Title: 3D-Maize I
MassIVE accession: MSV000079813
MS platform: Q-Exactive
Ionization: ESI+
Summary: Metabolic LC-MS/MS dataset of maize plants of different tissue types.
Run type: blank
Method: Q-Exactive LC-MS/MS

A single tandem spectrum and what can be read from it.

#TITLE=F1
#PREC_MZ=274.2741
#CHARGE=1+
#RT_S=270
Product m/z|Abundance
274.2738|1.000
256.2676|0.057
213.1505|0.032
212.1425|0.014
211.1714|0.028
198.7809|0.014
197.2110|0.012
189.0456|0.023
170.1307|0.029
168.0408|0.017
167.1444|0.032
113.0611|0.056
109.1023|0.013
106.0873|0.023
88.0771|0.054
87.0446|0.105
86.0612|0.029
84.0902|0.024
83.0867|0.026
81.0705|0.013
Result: Ion formula C16H36NO2+; adduct and structure open.
